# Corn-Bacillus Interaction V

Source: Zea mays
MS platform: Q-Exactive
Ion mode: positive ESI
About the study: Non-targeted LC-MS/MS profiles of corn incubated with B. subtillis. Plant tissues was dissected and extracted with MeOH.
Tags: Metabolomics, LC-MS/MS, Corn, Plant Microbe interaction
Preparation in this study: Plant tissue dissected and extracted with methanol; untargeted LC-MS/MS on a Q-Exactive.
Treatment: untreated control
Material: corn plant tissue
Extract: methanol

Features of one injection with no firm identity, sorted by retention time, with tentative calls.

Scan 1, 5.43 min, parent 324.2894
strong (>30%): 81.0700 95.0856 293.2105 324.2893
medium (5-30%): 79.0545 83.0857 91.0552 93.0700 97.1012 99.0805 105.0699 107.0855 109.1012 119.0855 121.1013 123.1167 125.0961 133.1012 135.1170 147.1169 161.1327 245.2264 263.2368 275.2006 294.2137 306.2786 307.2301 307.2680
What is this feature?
Ion formula C20H38NO2+; adduct and structure open.
Peaks: 79.0545 C6H7+; 81.0700 C6H9+; 83.0857 C6H11+; 91.0552 C7H7+; 93.0700 C7H9+; 95.0856 C7H11+; 97.1012 C7H13+; 99.0805 C6H11O+; 105.0699 C8H9+; 107.0855 C8H11+; 109.1012 C8H13+; 119.0855 C9H11+; 121.1013 C9H13+; 123.1167 C9H15+; 125.0961 C8H13O+; 133.1012 C10H13+; 135.1170 C10H15+; 147.1169 C11H15+; 161.1327 C12H17+; 245.2264 C18H29+; 263.2368 C18H31O+; 306.2786 C20H36NO+; 324.2893 C20H38NO2+ (precursor)

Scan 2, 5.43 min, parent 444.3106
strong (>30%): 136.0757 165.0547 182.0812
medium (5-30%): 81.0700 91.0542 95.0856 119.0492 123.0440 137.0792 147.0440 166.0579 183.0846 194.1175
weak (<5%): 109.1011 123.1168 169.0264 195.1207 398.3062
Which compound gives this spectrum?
Tentatively the lipid FA 18:2 amide of tyrosine (C27H41NO4, [M+H]+).
Peaks: 81.0700 C6H9+; 91.0542 C7H7+; 95.0856 C7H11+; 119.0492 C8H7O+; 123.0440 C7H7O2+; 136.0757 C8H10NO+; 147.0440 C9H7O2+; 165.0547 C9H9O3+; 182.0812 C9H12NO3+; 194.1175 C11H16NO2+

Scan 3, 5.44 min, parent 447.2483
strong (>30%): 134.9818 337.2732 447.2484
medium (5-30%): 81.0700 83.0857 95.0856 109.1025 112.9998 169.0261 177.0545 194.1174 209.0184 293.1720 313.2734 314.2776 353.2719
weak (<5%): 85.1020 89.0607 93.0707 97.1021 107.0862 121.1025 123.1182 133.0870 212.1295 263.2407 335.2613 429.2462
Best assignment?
[M+Na]+ of C20H41O7P; a weak lead is CCCCCCCCCCCCCCCC(=O)OCC(O)COP(=O)(O)OC or something close to it. Likely class: Glycerophospholipids.
Chance of each structure for C20H41O7P [M+Na]+: CCCCCCCCCCCCCCCC(=O)OCC(O)COP(=O)(O)OC, p=0.41; CCCCCCCCCCCCCCCC(=O)OC(CO)COP(=O)(O)OC (in silico), p=0.03; none of these, p=0.56
Peaks: 81.0700 C6H9+; 83.0857 C6H11+; 85.1020 C6H13+; 89.0607 C4H9O2+; 93.0707 C7H9+; 95.0856 C7H11+; 97.1021 C7H13+; 107.0862 C8H11+; 133.0870 C6H13O3+; 134.9818 CH5NaO4P+; 177.0545 C10H9O3+; 209.0184 C4H11NaO6P+; 313.2734 C19H37O3+; 337.2732 C19H38NaO3+; 447.2484 C20H41NaO7P+ (precursor)

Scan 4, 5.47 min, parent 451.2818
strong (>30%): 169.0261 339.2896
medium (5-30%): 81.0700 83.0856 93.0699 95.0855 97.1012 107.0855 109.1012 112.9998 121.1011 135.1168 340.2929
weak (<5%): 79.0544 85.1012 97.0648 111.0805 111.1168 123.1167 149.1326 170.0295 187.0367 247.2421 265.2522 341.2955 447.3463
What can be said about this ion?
[M+H]+ of C22H43O7P; a weak lead is CCCCCCCCC=CCCCCCCCC(=O)OCC(O)COP(=O)(O)OC or something close to it. Likely class: Glycerophospholipids.
Chance of each structure for C22H43O7P [M+H]+: CCCCCCCCC=CCCCCCCCC(=O)OCC(O)COP(=O)(O)OC, p=0.63; CCCCCCCCC=CCCCCCCCC(=O)OC(CO)COP(=O)(O)OC, p=0.08; none of these, p=0.29
Peaks: 81.0700 C6H9+; 83.0856 C6H11+; 93.0699 C7H9+; 95.0855 C7H11+; 97.1012 C7H13+; 107.0855 C8H11+; 109.1012 C8H13+; 112.9998 CH6O4P+; 121.1011 C9H13+; 135.1168 C10H15+; 149.1326 C11H17+; 169.0261 C4H10O5P+; 339.2896 C21H39O3+

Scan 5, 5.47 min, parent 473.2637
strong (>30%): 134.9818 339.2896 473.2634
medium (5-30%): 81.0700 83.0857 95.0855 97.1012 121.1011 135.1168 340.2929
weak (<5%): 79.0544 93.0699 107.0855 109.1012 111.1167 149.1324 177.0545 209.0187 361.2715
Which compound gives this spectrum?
[M+Na]+ of C22H43O7P; a weak lead is CCCCCCCCC=CCCCCCCCC(=O)OCC(O)COP(=O)(O)OC or something close to it. Likely class: Glycerophospholipids.
Chance of each structure for C22H43O7P [M+Na]+: CCCCCCCCC=CCCCCCCCC(=O)OCC(O)COP(=O)(O)OC, p=0.36; CCCCCCCCC=CCCCCCCCC(=O)OC(CO)COP(=O)(O)OC, p=0.16; none of these, p=0.48
Peaks: 81.0700 C6H9+; 83.0857 C6H11+; 95.0855 C7H11+; 97.1012 C7H13+; 109.1012 C8H13+; 121.1011 C9H13+; 134.9818 CH5NaO4P+; 135.1168 C10H15+; 361.2715 C21H38NaO3+; 473.2634 C22H43NaO7P+ (precursor)

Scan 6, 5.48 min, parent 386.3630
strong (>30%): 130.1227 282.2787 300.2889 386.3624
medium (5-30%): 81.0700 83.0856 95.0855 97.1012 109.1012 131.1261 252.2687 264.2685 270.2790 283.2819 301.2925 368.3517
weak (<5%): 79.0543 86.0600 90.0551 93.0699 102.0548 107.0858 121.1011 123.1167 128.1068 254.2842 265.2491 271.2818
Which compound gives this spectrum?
Likely formula C23H47NO3 ([M+H]+, ion C23H48NO3+).
Peaks: 81.0700 C6H9+; 83.0856 C6H11+; 93.0699 C7H9+; 95.0855 C7H11+; 97.1012 C7H13+; 102.0548 C4H8NO2+; 109.1012 C8H13+; 130.1227 C7H16NO+; 252.2687 C17H34N+; 270.2790 C17H36NO+; 282.2787 C18H36NO+; 300.2889 C18H38NO2+; 368.3517 C23H46NO2+; 386.3624 C23H48NO3+ (precursor)

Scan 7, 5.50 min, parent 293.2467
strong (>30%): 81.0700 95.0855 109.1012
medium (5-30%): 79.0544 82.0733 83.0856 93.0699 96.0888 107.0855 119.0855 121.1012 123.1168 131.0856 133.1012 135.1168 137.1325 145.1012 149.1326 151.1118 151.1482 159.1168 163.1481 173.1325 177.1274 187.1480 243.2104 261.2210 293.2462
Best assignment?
Tentatively the lipid FA 18:3 methyl ester (C19H32O2, [M+H]+).
Peaks: 79.0544 C6H7+; 81.0700 C6H9+; 83.0856 C6H11+; 93.0699 C7H9+; 95.0855 C7H11+; 107.0855 C8H11+; 109.1012 C8H13+; 119.0855 C9H11+; 121.1012 C9H13+; 123.1168 C9H15+; 131.0856 C10H11+; 133.1012 C10H13+; 135.1168 C10H15+; 137.1325 C10H17+; 145.1012 C11H13+; 149.1326 C11H17+; 151.1118 C10H15O+; 151.1482 C11H19+; 159.1168 C12H15+; 163.1481 C12H19+; 177.1274 C12H17O+; 243.2104 C18H27+; 261.2210 C18H29O+; 293.2462 C19H33O2+ (precursor)

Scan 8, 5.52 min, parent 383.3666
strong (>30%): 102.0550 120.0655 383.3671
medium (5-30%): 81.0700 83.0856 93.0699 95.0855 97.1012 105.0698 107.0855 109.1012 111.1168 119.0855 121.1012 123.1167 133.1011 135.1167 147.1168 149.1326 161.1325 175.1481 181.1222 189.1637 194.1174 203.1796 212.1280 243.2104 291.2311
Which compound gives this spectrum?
Ion formula C28H47+; adduct and structure open. This scan alone may not settle the call.

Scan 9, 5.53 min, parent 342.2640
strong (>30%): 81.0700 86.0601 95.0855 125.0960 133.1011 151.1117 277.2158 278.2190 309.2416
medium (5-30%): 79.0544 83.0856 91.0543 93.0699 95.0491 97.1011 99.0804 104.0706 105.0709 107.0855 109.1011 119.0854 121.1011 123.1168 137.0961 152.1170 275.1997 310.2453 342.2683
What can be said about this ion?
Ion formula C19H36NO4+; adduct and structure open. This scan alone may not settle the call.
Peaks: 79.0544 C6H7+; 81.0700 C6H9+; 83.0856 C6H11+; 91.0543 C7H7+; 93.0699 C7H9+; 95.0491 C6H7O+; 95.0855 C7H11+; 97.1011 C7H13+; 99.0804 C6H11O+; 105.0709 C8H9+; 107.0855 C8H11+; 109.1011 C8H13+; 119.0854 C9H11+; 121.1011 C9H13+; 123.1168 C9H15+; 125.0960 C8H13O+; 133.1011 C10H13+; 137.0961 C9H13O+; 151.1117 C10H15O+; 275.1997 C18H27O2+; 277.2158 C18H29O2+

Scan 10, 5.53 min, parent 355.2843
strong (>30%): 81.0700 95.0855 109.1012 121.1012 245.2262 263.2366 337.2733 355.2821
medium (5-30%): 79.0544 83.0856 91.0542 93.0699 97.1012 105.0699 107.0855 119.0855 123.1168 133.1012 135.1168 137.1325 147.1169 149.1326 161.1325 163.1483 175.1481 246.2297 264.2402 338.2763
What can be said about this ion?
Likely formula C21H38O4 ([M+H]+, ion C21H39O4+).
Peaks: 79.0544 C6H7+; 81.0700 C6H9+; 83.0856 C6H11+; 91.0542 C7H7+; 93.0699 C7H9+; 95.0855 C7H11+; 97.1012 C7H13+; 105.0699 C8H9+; 107.0855 C8H11+; 109.1012 C8H13+; 119.0855 C9H11+; 121.1012 C9H13+; 123.1168 C9H15+; 133.1012 C10H13+; 135.1168 C10H15+; 137.1325 C10H17+; 147.1169 C11H15+; 149.1326 C11H17+; 161.1325 C12H17+; 163.1483 C12H19+; 175.1481 C13H19+; 245.2262 C18H29+; 263.2366 C18H31O+; 337.2733 C21H37O3+; 355.2821 C21H39O4+ (precursor)

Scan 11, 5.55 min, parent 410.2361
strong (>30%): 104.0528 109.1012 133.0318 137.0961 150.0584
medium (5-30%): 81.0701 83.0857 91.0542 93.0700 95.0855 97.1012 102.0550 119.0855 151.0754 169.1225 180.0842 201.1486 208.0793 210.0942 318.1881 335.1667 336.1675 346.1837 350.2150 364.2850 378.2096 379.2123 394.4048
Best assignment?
Likely formula C22H35NO4S ([M+H]+, ion C22H36NO4S+).
Peaks: 81.0701 C6H9+; 83.0857 C6H11+; 91.0542 C7H7+; 93.0700 C7H9+; 95.0855 C7H11+; 97.1012 C7H13+; 102.0550 C4H8NO2+; 104.0528 C4H10NS+; 109.1012 C8H13+; 119.0855 C9H11+; 133.0318 C5H9O2S+; 137.0961 C9H13O+; 150.0584 C5H12NO2S+; 151.0754 C9H11O2+; 169.1225 C10H17O2+; 180.0842 C10H14NS+; 201.1486 C11H21O3+; 208.0793 C11H14NOS+; 210.0942 C11H16NOS+; 318.1881 C19H28NOS+; 335.1667 C19H27O3S+; 346.1837 C20H28NO2S+; 350.2150 C20H32NO2S+; 378.2096 C21H32NO3S+

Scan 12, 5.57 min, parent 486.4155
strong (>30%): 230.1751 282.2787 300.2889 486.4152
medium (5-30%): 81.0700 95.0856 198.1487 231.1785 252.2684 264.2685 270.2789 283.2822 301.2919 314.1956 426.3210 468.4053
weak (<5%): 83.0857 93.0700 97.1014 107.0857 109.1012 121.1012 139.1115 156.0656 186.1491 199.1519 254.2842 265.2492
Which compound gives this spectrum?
Tentatively the lipid Cer 28:1;O4 (C28H55NO5, [M+H]+).
Peaks: 81.0700 C6H9+; 83.0857 C6H11+; 93.0700 C7H9+; 95.0856 C7H11+; 109.1012 C8H13+; 121.1012 C9H13+; 198.1487 C11H20NO2+; 230.1751 C12H24NO3+; 252.2684 C17H34N+; 264.2685 C18H34N+; 270.2789 C17H36NO+; 282.2787 C18H36NO+; 300.2889 C18H38NO2+; 468.4053 C28H54NO4+; 486.4152 C28H56NO5+ (precursor)

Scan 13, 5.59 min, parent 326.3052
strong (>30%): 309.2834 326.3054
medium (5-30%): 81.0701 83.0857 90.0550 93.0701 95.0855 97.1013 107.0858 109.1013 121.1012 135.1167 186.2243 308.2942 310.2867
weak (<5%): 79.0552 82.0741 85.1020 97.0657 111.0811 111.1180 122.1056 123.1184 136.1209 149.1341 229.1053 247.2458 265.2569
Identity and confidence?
Ion formula C20H40NO2+; adduct and structure open. Likely class: Organonitrogen compounds.
Peaks: 79.0552 C6H7+; 81.0701 C6H9+; 83.0857 C6H11+; 85.1020 C6H13+; 90.0550 C3H8NO2+; 93.0701 C7H9+; 95.0855 C7H11+; 97.0657 C6H9O+; 97.1013 C7H13+; 107.0858 C8H11+; 109.1013 C8H13+; 111.0811 C7H11O+; 111.1180 C8H15+; 121.1012 C9H13+; 135.1167 C10H15+; 308.2942 C20H38NO+; 326.3054 C20H40NO2+ (precursor)

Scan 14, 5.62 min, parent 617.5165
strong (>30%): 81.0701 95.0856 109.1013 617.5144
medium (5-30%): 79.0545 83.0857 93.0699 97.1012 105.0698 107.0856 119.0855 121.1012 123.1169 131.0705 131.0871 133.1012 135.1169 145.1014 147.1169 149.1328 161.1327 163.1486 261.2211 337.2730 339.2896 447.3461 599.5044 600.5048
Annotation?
Ion formula probably C39H69O5+.
Peaks: 79.0545 C6H7+; 81.0701 C6H9+; 83.0857 C6H11+; 93.0699 C7H9+; 95.0856 C7H11+; 97.1012 C7H13+; 105.0698 C8H9+; 107.0856 C8H11+; 109.1013 C8H13+; 119.0855 C9H11+; 121.1012 C9H13+; 123.1169 C9H15+; 131.0705 C6H11O3+; 133.1012 C10H13+; 135.1169 C10H15+; 145.1014 C11H13+; 147.1169 C11H15+; 149.1328 C11H17+; 161.1327 C12H17+; 163.1486 C12H19+; 261.2211 C18H29O+; 337.2730 C21H37O3+; 339.2896 C21H39O3+; 447.3461 C28H47O4+; 599.5044 C39H67O4+; 617.5144 C39H69O5+ (precursor)

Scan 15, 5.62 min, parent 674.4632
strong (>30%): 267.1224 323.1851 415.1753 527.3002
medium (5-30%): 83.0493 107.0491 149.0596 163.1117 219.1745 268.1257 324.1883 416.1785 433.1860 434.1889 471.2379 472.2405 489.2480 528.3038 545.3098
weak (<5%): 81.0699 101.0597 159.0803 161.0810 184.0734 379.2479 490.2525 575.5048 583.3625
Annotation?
Likely CC(C)(C)c1cc(CCC(=O)OCC(CO)(CO)COC(=O)CCc2cc(C(C)(C)C)c(O)c(C(C)(C)C)c2)cc(C(C)(C)C)c1O (C39H60O8, [M+NH4]+). Likely class: Benzene and substituted derivatives.
Chance of each structure for C39H60O8 [M+NH4]+: CC(C)(C)c1cc(CCC(=O)OCC(CO)(CO)COC(=O)CCc2cc(C(C)(C)C)c(O)c(C(C)(C)C)c2)cc(C(C)(C)C)c1O, p=0.76; none of these, p=0.24
Peaks: 83.0493 C5H7O+; 101.0597 C5H9O2+; 107.0491 C7H7O+ hydroxybenzyl; 149.0596 C9H9O2+; 161.0810 C7H13O4+; 163.1117 C11H15O+; 219.1745 C15H23O+; 267.1224 C14H19O5+; 323.1851 C18H27O5+; 433.1860 C23H29O8+; 489.2480 C27H37O8+; 545.3098 C31H45O8+
